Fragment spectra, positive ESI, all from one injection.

{"id": "F1", "precursor_mz": 688.4061, "mz": [70.0651,72.0807,84.0807,86.0963,126.0912,129.1021,130.0863,147.1127,173.1281,183.1127,201.1231,244.1653,296.1964,688.4055], "intensity": [62,38,37,100,9,21,8,12,8,17,9,32,9,57], "ion": ["C4H8N+","C4H10N+","C5H10N+","C5H12N+","C7H12NO+","C6H13N2O+","C6H12NO2+","C6H15N2O2+","C8H17N2O2+","C9H15N2O2+","C9H17N2O3+","C11H22N3O3+","C15H26N3O3+","precursor"]}
Result: Best ion formula, uncertain: C31H58N7O8S+. Retention time: 220 s.
Ranked candidates for C31H57N7O8S [M+H]+: 0.21 CCC(C)C(NC(=O)C(NC(=O)C(N)C(C)C)C(C)O)C(=O)NC(CCSC)C(=O)N1CCCC1C(=O)NC(CCCCN)C(=O)O; 0.79 something else

{"id": "F2", "z": "1+", "precursor_mz": 775.4358, "mz": [70.0651,84.0443,84.0807,86.0963,102.0548,120.0807,129.1020,130.0862,147.1128,199.1076,227.1023,374.1714,591.3127,775.4357], "intensity": [100,5,22,17,5,18,15,10,10,19,26,5,9,39], "ion": ["C4H8N+","C4H6NO+","C5H10N+","C5H12N+","C4H8NO2+","C8H10N+","C6H13N2O+","C6H12NO2+","C6H15N2O2+","C9H15N2O3+","C10H15N2O4+","","C28H43N6O8+ (loss of C9H16N2O2)","precursor"]}
Result: Best ion formula, uncertain: C37H59N8O10+. Retention time: 220 s.

{"id": "F3", "z": "1+", "precursor_mz": 318.2025, "mz": [55.0545,60.0445,72.0807,86.0963,87.0552,114.0913,118.0861,128.1069,132.1020,159.1127,173.1284,187.1076,201.1232,205.1182], "intensity": [4,34,72,79,25,21,5,6,6,100,62,39,28,4], "ion": ["C4H7+","C2H6NO+","C4H10N+","C5H12N+","C3H7N2O+","C6H12NO+","C5H12NO2+","C7H14NO+ (loss of C7H14N2O4)","C6H14NO2+ (loss of C8H14N2O3)","C7H15N2O2+ (loss of C7H13NO3)","C8H17N2O2+ (loss of C6H11NO3)","C8H15N2O3+ (loss of C6H13NO2)","C9H17N2O3+ (loss of C5H11NO2)","C8H17N2O4+ (loss of C6H11NO)"]}
Result: [M+H]+ of C14H27N3O5; a weak lead is Ser-Val-Leu, CC(C)CC(NC(=O)C(NC(=O)C(N)CO)C(C)C)C(=O)O or something close to it. Class: Carboxylic acids and derivatives. Retention time: 222 s.
Ranked candidates for C14H27N3O5 [M+H]+: 0.20 Ser-Val-Ile, CCC(C)C(NC(=O)C(NC(=O)C(N)CO)C(C)C)C(=O)O; 0.15 Ser-Val-Leu, CC(C)CC(NC(=O)C(NC(=O)C(N)CO)C(C)C)C(=O)O; 0.07 Ser-Leu-Val, CC(C)CC(NC(=O)C(N)CO)C(=O)NC(C(=O)O)C(C)C; 0.58 something else

{"id": "F4", "precursor_mz": 332.2179, "mz": [56.0497,58.0653,72.0807,74.0599,84.0443,86.0963,101.0709,110.0964,128.1069,129.1020,173.1284,187.1440,201.1232,215.1387], "intensity": [10,5,43,33,6,26,25,5,16,7,100,19,48,12], "ion": ["C3H6N+","C3H8N+","C4H10N+","C3H8NO+","C4H6NO+","C5H12N+","C4H9N2O+","C7H12N+","C7H14NO+","C6H13N2O+","C8H17N2O2+ (loss of C7H13NO3)","C9H19N2O2+ (loss of C6H11NO3)","C9H17N2O3+ (loss of C6H13NO2)","C10H19N2O3+ (loss of C5H11NO2)"]}
Result: Ion C15H30N3O5+, likely [M+H]+ of C15H29N3O5; structure open. Retention time: 222 s.
Ranked candidates for C15H29N3O5 [M+H]+: 0.20 Thr-Val-Leu, CC(C)CC(NC(=O)C(NC(=O)C(N)C(C)O)C(C)C)C(=O)O; 0.14 Thr-Val-Ile, CCC(C)C(NC(=O)C(NC(=O)C(N)C(C)O)C(C)C)C(=O)O; 0.66 something else

{"id": "F5", "z": "1+", "precursor_mz": 401.3117, "mz": [56.0497,70.0651,72.0807,84.0807,85.0645,86.0963,129.1384,138.1278,146.1172,183.1491,228.2065,256.2025,401.3121], "intensity": [2,4,6,100,2,8,8,5,2,11,6,2,61], "ion": ["","C4H8N+","C4H10N+","C5H10N+","","C5H12N+","C7H17N2+","C9H16N+","","C10H19N2O+","C12H26N3O+ (loss of C8H15NO3)","","precursor"]}
Result: Best ion formula, uncertain: C20H41N4O4+. Retention time: 224 s.

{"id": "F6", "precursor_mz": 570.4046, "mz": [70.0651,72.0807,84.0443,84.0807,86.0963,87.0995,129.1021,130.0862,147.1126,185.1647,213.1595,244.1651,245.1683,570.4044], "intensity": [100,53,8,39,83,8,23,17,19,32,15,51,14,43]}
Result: Ion C28H53N6O6+, likely [M+H]+ of C28H52N6O6; structure open. Class: Polypeptides. The selected precursor is its M+1 isotope peak. Retention time: 224 s.

{"id": "F7", "z": "1+", "precursor_mz": 869.5085, "mz": [70.0651,72.0807,84.0443,84.0807,86.0963,129.1021,130.0863,199.1075,204.1340,227.1023,301.1505,318.1765,657.3555,869.5081], "intensity": [100,11,6,26,27,13,5,26,11,28,5,5,16,28], "ion": ["C4H8N+","C4H10N+","C4H6NO+","C5H10N+","C5H12N+","C6H13N2O+","C6H12NO2+","C9H15N2O3+","C8H18N3O3+","C10H15N2O4+","C12H21N4O5+","C12H24N5O5+","C28H49N8O10+","precursor"]}
Result: Ion C39H69N10O12+, likely [M+H]+ of C39H68N10O12; structure open. Retention time: 225 s.

{"id": "F8", "z": "1+", "precursor_mz": 533.2933, "mz": [60.0446,70.0651,72.0807,86.0963,129.1021,173.1284,201.1232,244.1287,290.1711,313.1507,327.1659,331.1613,426.2341,444.2443], "intensity": [16,10,100,32,8,26,16,10,9,8,10,8,13,8], "ion": ["C2H6NO+","C4H8N+","C4H10N+","C5H12N+","C6H13N2O+","C8H17N2O2+","C9H17N2O3+","C10H18N3O4+","C12H24N3O5+","C13H21N4O5+","","C13H23N4O6+","C19H32N5O6+ (loss of C3H9NO3)","C19H34N5O7+ (loss of C3H7NO2)"]}
Result: Best ion formula, uncertain: C22H41N6O9+. Retention time: 227 s.

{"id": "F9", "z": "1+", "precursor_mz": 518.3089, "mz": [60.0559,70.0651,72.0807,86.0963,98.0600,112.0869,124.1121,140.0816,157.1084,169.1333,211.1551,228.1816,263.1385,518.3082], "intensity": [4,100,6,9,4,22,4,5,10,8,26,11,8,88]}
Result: By mass alone: 169.1333 C9H17N2O+, 157.1084 C6H13N4O+, 112.0869 C5H10N3+, 86.0963 C5H12N+, 72.0807 C4H10N+, 70.0651 C4H8N+. Possible markers: 70.0651 (proline immonium). Tentative formulas, best first: C25H40N7O5+, score 0.09. Retention time: 228 s.

{"id": "F10", "precursor_mz": 407.2656, "mz": [56.0497,70.0651,72.0807,84.0807,86.0963,100.0213,101.1074,120.0807,127.0865,129.1022,197.1642,224.1754,242.1862,407.2645], "intensity": [3,15,6,100,46,2,5,8,2,59,4,2,7,25], "ion": ["","C4H8N+","C4H10N+","C5H10N+","C5H12N+","","C5H13N2+","C8H10N+","","C6H13N2O+","","","C12H24N3O2+ (loss of C9H11NO2)","precursor"]}
Result: Ion C21H35N4O4+, likely [M+H]+ of C21H34N4O4; structure open. Class: Polypeptides. Retention time: 229 s.
Ranked candidates for C21H34N4O4 [M+H]+: 0.17 Lys-Leu-Phe, CC(C)CC(NC(=O)C(N)CCCCN)C(=O)NC(Cc1ccccc1)C(=O)O; 0.12 Lys-Ile-Phe, CCC(C)C(NC(=O)C(N)CCCCN)C(=O)NC(Cc1ccccc1)C(=O)O; 0.05 Leu-Lys-Phe, CC(C)CC(N)C(=O)NC(CCCCN)C(=O)NC(Cc1ccccc1)C(=O)O; 0.66 something else

{"id": "F11", "z": "1+", "precursor_mz": 617.3621, "mz": [60.0445,69.0699,70.0651,72.0807,84.0443,84.0807,86.0963,112.0868,115.0865,129.1021,211.1556,225.1224,253.1653,617.3605], "intensity": [5,6,50,17,5,11,100,11,11,5,5,5,8,75], "ion": ["C2H6NO+","C5H9+","C4H8N+","C4H10N+","C4H6NO+","C5H10N+","C5H12N+","C5H10N3+","C5H11N2O+","C6H13N2O+","C10H19N4O+","C11H17N2O3+","","precursor"]}
Result: Ion C26H49N8O9+, likely [M+H]+ of C26H48N8O9; structure open. Retention time: 229 s.

{"id": "F12", "z": "1+", "precursor_mz": 328.2229, "mz": [70.0651,72.0808,86.0964,169.1334,183.1492,197.1286,211.1441,215.1389,229.1544,328.2224], "intensity": [100,12,10,6,3,7,4,19,28,14], "ion": ["C4H8N+","C4H10N+","C5H12N+","C9H17N2O+ (loss of C7H13NO3)","","C10H17N2O2+ (loss of C6H13NO2)","","C10H19N2O3+ (loss of C6H11NO)","C11H21N2O3+ (loss of C5H9NO)","precursor"]}
Result: [M+H]+ of C16H29N3O4; a weak lead is CCC(C)C(NC(=O)C1CCCN1C(=O)C(N)C(C)C)C(=O)O or something close to it. Retention time: 230 s.
Ranked candidates for C16H29N3O4 [M+H]+: 0.28 Ile-Pro-Val, CCC(C)C(N)C(=O)N1CCCC1C(=O)NC(C(=O)O)C(C)C; 0.10 Leu-Pro-Val, CC(C)CC(N)C(=O)N1CCCC1C(=O)NC(C(=O)O)C(C)C; 0.03 CCC(C)C(NC(=O)C1CCCN1C(=O)C(N)C(C)C)C(=O)O; 0.59 something else

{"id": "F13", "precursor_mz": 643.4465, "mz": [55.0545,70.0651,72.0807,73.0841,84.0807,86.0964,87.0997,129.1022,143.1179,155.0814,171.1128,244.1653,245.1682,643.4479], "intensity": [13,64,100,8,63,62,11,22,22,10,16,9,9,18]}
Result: By mass alone: 171.1128 C8H15N2O2+, 155.0814 C7H11N2O2+, 143.1179 C7H15N2O+, 129.1022 C6H13N2O+, 86.0964 C5H12N+, 84.0807 C5H10N+, 72.0807 C4H10N+, 70.0651 C4H8N+, 55.0545 C4H7+. Possible markers: 86.0964 (leucine or isoleucine immonium), 84.0807 (lysine or pipecolate immonium), 70.0651 (proline immonium). Tentative formulas, best first: C41H59N2O4+, score 0.41. Retention time: 231 s.

{"id": "F14", "precursor_mz": 638.3178, "mz": [60.0445,70.0651,72.0807,74.0599,84.0443,102.0548,120.0808,157.0607,199.1075,202.0821,227.1025,473.2352,486.2692,486.7707], "intensity": [23,100,29,10,23,27,21,13,11,8,16,16,14,10], "ion": ["C2H6NO+","C4H8N+","C4H10N+","C3H8NO+","C4H6NO+","C4H8NO2+","C8H10N+","C6H9N2O3+","C9H15N2O3+","C7H12N3O4+","C10H15N2O4+","","C25H36N5O5+ (loss of C8H8O3)",""]}
Result: Best ion formula, uncertain: C33H44N5O8+. Retention time: 233 s.
Ranked candidates for C33H43N5O8 [M+H]+: 0.06 CC(C)C(NC(=O)C1CCCN1C(=O)C(N)CCC(=O)O)C(=O)NC(Cc1ccccc1)C(=O)NC(Cc1ccccc1)C(=O)O (in silico); 0.05 CC(C)CC(N)C(=O)N1CCCC1C(=O)NC(Cc1ccccc1)C(=O)NC(Cc1ccccc1)C(=O)NC(CC(=O)O)C(=O)O; 0.89 something else

{"id": "F15", "z": "1+", "precursor_mz": 340.2593, "mz": [69.0699,70.0651,79.0542,96.0807,97.0646,113.1073,114.0913,115.0752,209.1647,226.1912,227.1751,228.1582,322.2485,340.2589], "intensity": [22,2,7,60,5,26,63,2,51,6,21,2,64,100], "ion": ["C5H9+","","C6H7+","C6H10N+","C6H9O+","C6H13N2+","C6H12NO+","","C12H21N2O+ (loss of C6H13NO2)","C12H24N3O+ (loss of C6H10O2)","C12H23N2O2+ (loss of C6H11NO)","","C18H32N3O2+ (loss of H2O)","precursor"]}
Result: [M+H]+ of C18H33N3O3, probably O=C1CCCCCNC(=O)CCCCCNC(=O)CCCCCN1. Class: Lactams. Retention time: 234 s.
Ranked candidates for C18H33N3O3 [M+H]+: 0.75 O=C1CCCCCNC(=O)CCCCCNC(=O)CCCCCN1; 0.25 something else

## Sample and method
Sample origin: Mus musculus
Instrument: Q Exactive
Study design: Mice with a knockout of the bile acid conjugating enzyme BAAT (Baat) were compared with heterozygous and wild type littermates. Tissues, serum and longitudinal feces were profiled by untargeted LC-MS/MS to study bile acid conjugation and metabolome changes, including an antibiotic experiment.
Genotype: Baat knockout
Material: feces
Extract: 70% methanol
Project: BAAT knockout mouse metabolome
Keywords: Mouse, bile acid, BAAT
